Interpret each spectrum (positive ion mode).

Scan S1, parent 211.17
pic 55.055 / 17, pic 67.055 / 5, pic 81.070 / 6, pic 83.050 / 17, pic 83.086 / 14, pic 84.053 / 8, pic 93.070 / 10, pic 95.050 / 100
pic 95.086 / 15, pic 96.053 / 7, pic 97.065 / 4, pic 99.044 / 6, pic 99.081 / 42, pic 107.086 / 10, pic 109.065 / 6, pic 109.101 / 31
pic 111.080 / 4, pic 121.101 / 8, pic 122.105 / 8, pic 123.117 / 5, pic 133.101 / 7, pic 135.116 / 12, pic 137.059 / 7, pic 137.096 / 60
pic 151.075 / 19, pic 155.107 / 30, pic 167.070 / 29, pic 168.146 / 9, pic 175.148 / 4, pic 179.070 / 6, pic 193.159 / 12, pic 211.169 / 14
By mass alone: 155.107 C9H15O2+, 137.096 C9H13O+, 109.101 C8H13+, 109.065 C7H9O+, 107.086 C8H11+, 99.081 C6H11O+, 99.044 C5H7O2+, 95.086 C7H11+, 95.050 C6H7O+, 93.070 C7H9+, 83.086 C6H11+, 83.050 C5H7O+, 81.070 C6H9+, 67.055 C5H7+. Retention time: 1.3 min.

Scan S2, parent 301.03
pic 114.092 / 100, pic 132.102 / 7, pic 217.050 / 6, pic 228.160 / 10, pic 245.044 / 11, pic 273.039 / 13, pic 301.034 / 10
No annotation. Retention time: 1.9 min.

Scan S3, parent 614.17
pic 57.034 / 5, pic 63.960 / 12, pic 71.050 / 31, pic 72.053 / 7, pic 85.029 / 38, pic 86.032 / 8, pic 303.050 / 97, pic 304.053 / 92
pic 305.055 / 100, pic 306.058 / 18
By mass alone: 85.029 C4H5O2+, 71.050 C4H7O+. Retention time: 1.9 min.

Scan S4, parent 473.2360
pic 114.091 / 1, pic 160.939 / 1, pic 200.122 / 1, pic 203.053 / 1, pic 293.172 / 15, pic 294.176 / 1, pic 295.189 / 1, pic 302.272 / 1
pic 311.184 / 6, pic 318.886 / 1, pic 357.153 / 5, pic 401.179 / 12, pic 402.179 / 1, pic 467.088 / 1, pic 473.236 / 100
By mass alone: 114.091 C6H12NO+. Retention time: 2.0 min.

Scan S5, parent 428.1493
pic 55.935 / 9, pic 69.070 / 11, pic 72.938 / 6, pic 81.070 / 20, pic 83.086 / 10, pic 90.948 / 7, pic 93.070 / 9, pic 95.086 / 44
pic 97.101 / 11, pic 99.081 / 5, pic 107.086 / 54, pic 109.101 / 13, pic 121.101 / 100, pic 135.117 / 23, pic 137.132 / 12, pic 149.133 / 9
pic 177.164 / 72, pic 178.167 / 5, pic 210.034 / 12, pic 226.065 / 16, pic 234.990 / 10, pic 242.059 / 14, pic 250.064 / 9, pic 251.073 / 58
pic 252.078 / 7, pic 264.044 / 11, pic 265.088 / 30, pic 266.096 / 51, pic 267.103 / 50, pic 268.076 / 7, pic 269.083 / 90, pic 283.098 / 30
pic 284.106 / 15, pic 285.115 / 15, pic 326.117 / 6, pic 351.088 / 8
By mass alone: 149.133 C11H17+, 137.132 C10H17+, 109.101 C8H13+, 107.086 C8H11+, 99.081 C6H11O+, 97.101 C7H13+, 95.086 C7H11+, 93.070 C7H9+, 83.086 C6H11+, 81.070 C6H9+, 69.070 C5H9+. Retention time: 2.2 min.

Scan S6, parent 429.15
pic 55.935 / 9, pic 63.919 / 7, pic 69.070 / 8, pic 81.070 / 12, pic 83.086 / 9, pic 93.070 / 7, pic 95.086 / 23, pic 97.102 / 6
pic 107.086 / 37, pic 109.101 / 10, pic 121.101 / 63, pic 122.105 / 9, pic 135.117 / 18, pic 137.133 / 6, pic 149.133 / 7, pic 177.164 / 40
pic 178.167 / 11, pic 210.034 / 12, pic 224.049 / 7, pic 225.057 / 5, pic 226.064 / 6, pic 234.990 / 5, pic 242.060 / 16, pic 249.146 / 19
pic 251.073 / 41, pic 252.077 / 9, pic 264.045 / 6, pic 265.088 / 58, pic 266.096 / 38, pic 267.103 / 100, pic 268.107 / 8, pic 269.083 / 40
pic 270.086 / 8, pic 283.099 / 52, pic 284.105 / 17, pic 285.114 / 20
By mass alone: 149.133 C11H17+, 137.133 C10H17+, 109.101 C8H13+, 107.086 C8H11+, 97.102 C7H13+, 95.086 C7H11+, 93.070 C7H9+, 83.086 C6H11+, 81.070 C6H9+, 69.070 C5H9+. Retention time: 2.2 min.

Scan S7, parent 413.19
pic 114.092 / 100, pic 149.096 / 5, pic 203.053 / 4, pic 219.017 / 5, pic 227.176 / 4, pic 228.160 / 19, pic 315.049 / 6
By mass alone: 149.096 C10H13O+, 114.092 C6H12NO+. Retention time: 2.2 min.

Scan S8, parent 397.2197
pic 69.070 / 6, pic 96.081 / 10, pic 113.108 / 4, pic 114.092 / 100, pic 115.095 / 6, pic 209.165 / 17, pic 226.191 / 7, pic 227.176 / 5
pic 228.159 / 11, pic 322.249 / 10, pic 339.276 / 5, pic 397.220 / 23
By mass alone: 114.092 C6H12NO+, 96.081 C6H10N+, 69.070 C5H9+. Retention time: 2.2 min.

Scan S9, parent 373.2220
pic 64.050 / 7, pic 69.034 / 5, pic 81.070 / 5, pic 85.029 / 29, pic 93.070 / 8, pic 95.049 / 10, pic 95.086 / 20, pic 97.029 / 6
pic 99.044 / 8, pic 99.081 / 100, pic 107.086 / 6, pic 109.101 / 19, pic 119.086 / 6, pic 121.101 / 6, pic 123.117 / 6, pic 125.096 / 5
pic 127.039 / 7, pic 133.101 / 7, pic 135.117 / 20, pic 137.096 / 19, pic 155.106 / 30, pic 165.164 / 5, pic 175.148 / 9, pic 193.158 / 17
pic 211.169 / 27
By mass alone: 155.106 C9H15O2+, 137.096 C9H13O+, 127.039 C6H7O3+, 123.117 C9H15+, 119.086 C9H11+, 109.101 C8H13+, 107.086 C8H11+, 99.081 C6H11O+, 99.044 C5H7O2+, 97.029 C5H5O2+, 95.086 C7H11+, 95.049 C6H7O+, 93.070 C7H9+, 85.029 C4H5O2+, 81.070 C6H9+. Retention time: 2.4 min.

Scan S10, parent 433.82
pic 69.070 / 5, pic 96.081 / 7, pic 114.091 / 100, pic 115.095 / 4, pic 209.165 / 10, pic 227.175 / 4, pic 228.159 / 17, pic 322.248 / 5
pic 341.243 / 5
By mass alone: 114.091 C6H12NO+, 96.081 C6H10N+. Retention time: 2.6 min.

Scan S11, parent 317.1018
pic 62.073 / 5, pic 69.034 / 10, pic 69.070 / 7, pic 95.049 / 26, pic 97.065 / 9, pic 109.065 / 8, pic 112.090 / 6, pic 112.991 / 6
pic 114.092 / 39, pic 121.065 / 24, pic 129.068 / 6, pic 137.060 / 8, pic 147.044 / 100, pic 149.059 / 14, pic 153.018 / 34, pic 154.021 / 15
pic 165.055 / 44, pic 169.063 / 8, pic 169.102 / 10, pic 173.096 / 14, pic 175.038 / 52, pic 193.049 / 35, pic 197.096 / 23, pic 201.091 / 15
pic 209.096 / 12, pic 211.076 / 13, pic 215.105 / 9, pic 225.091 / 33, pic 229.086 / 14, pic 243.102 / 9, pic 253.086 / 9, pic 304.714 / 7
By mass alone: 169.102 C13H13+, 121.065 C8H9O+, 114.092 C6H12NO+, 109.065 C7H9O+, 97.065 C6H9O+, 95.049 C6H7O+, 69.070 C5H9+, 69.034 C4H5O+. Retention time: 2.6 min.

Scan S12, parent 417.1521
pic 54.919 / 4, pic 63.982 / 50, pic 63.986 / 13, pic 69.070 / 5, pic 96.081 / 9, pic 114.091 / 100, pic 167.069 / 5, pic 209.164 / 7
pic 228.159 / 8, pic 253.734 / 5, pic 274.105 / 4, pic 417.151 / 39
By mass alone: 114.091 C6H12NO+, 96.081 C6H10N+, 69.070 C5H9+. Retention time: 2.8 min.

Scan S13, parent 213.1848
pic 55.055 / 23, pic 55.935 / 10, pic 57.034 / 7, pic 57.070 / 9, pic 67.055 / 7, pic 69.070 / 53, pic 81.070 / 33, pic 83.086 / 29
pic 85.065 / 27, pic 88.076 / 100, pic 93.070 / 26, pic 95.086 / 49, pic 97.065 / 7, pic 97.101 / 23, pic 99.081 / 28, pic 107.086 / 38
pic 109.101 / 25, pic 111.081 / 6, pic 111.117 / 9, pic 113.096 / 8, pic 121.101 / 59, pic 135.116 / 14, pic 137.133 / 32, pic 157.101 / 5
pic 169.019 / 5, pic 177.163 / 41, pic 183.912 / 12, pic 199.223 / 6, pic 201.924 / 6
By mass alone: 137.133 C10H17+, 113.096 C7H13O+, 111.117 C8H15+, 111.081 C7H11O+, 109.101 C8H13+, 99.081 C6H11O+, 97.101 C7H13+, 97.065 C6H9O+, 95.086 C7H11+, 85.065 C5H9O+, 83.086 C6H11+, 81.070 C6H9+, 69.070 C5H9+, 67.055 C5H7+, 57.070 C4H9+, 55.055 C4H7+. Retention time: 2.8 min.

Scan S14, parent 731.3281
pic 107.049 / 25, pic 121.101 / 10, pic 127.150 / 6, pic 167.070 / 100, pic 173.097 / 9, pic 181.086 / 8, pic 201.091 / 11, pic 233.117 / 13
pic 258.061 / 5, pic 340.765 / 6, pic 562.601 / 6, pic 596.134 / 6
By mass alone: 107.049 C7H7O+. Retention time: 3.0 min.

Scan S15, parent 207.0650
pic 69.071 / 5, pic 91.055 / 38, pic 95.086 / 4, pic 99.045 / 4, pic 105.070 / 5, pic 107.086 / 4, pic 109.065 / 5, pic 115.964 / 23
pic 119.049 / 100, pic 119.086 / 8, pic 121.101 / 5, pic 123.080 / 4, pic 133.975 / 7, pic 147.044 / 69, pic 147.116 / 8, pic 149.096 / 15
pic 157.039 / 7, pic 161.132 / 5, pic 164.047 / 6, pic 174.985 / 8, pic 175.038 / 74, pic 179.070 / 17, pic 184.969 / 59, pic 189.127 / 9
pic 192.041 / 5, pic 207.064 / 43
By mass alone: 119.086 C9H11+, 91.055 C7H7+. Retention time: 3.1 min.

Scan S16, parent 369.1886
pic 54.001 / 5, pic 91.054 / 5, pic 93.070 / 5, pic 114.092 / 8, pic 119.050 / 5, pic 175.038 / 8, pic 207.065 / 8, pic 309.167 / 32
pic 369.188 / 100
By mass alone: 114.092 C6H12NO+, 93.070 C7H9+, 91.054 C7H7+. Retention time: 3.2 min.

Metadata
Organism: Euphorbiaceae
MS platform: Q-Exactive Plus
Preparation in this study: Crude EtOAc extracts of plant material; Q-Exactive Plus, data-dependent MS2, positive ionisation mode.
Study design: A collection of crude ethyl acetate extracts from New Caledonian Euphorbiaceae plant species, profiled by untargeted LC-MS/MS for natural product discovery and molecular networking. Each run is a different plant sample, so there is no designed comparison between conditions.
Method: Q-Exactive Plus, ddMS2, positive mode
Extract: ethyl acetate
Setting: New Caledonia
Material: plant crude extract
Dataset: New Caledonian Euphorbiaceae part1
